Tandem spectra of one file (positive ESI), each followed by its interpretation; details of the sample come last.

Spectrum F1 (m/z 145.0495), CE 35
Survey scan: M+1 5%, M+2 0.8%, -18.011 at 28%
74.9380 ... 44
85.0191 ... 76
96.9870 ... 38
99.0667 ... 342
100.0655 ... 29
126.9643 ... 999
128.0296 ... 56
Ion formula probably C6H9O4+. This scan alone may not settle the call. Much of the strong signal is not assigned to this ion. Retention 10.4 min.

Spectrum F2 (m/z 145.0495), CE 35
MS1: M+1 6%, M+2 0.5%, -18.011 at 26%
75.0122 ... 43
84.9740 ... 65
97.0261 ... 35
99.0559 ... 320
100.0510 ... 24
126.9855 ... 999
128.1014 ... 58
Ion formula probably C6H9O4+. This scan alone may not settle the call. Much of the strong signal is not assigned to this ion. Retention 10.5 min.

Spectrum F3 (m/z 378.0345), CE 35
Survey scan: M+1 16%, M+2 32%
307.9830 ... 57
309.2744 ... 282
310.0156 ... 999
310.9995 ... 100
Reads as inorganic or metal-containing ion. This scan alone may not settle the call. (p = 0.78). Retention 10.5 min.

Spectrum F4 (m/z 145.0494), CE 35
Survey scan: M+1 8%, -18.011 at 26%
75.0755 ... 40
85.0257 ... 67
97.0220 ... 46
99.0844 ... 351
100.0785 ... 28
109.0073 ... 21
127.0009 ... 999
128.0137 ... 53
Ion formula C6H9O4+; adduct and structure open. This scan alone may not settle the call. Much of the strong signal is not assigned to this ion. Retention 10.5 min.

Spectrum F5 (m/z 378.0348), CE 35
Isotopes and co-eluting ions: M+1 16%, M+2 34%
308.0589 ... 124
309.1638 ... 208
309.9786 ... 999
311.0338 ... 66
Reads as inorganic or metal-containing ion. This scan alone may not settle the call. (p = 0.78). Retention 10.5 min.

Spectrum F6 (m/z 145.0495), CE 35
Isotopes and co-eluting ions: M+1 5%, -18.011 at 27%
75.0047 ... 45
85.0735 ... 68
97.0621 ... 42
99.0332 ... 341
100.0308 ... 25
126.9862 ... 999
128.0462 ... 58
Ion formula probably C6H9O4+. This scan alone may not settle the call. Much of the strong signal is not assigned to this ion. Retention 10.5 min.

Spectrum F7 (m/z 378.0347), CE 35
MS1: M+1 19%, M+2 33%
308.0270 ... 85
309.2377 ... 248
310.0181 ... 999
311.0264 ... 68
Reads as inorganic or metal-containing ion. This scan alone may not settle the call. (p = 0.78). Retention 10.6 min.

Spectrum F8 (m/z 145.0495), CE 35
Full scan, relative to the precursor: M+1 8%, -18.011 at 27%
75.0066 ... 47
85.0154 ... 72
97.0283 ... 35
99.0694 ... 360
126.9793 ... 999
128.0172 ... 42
Ion formula probably C6H9O4+. This scan alone may not settle the call. Much of the strong signal is not assigned to this ion. Retention 10.6 min.

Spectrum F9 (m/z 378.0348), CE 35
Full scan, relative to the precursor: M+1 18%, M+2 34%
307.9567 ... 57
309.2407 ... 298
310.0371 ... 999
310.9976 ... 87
Reads as inorganic or metal-containing ion. This scan alone may not settle the call. (p = 0.78). Retention 10.6 min.

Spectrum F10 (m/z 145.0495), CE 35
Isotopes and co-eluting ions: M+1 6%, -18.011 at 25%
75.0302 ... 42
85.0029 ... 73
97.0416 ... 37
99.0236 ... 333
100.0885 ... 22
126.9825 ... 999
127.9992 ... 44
Ion formula probably C6H9O4+. This scan alone may not settle the call. Much of the strong signal is not assigned to this ion. Retention 10.6 min.

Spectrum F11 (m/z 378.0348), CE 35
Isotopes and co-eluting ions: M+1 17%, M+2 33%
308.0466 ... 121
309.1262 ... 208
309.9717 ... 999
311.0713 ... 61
Reads as inorganic or metal-containing ion. This scan alone may not settle the call. (p = 0.78). Retention 10.6 min.

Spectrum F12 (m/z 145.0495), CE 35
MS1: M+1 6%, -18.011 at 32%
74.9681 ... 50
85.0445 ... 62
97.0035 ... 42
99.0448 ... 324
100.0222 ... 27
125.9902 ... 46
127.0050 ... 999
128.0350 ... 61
Ion formula probably C6H9O4+. Much of the strong signal is not assigned to this ion. Retention 10.6 min.

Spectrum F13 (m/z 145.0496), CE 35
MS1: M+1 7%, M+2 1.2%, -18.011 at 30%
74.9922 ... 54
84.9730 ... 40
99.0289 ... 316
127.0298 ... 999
Ion formula probably C6H9O4+. This scan alone may not settle the call. Much of the strong signal is not assigned to this ion. Retention 10.7 min.

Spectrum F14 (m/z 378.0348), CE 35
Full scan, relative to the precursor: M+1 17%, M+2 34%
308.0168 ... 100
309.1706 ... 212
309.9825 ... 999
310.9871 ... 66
Reads as inorganic or metal-containing ion. This scan alone may not settle the call. (p = 0.78). Retention 10.7 min.

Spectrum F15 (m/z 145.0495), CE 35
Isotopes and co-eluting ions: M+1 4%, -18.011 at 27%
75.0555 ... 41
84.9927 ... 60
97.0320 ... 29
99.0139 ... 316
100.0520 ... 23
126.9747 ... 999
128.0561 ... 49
Ion formula probably C6H9O4+. Much of the strong signal is not assigned to this ion. Retention 10.7 min.

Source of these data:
Listed for the study as a whole: Jatropha curcas, blank sample
Instrument: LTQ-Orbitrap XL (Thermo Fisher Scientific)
Sample metadata: dev stage: stage 2; isolate: KDRI2022_SE15_JC0002; organism: Jatropha curcas; tissue: fruit
Title: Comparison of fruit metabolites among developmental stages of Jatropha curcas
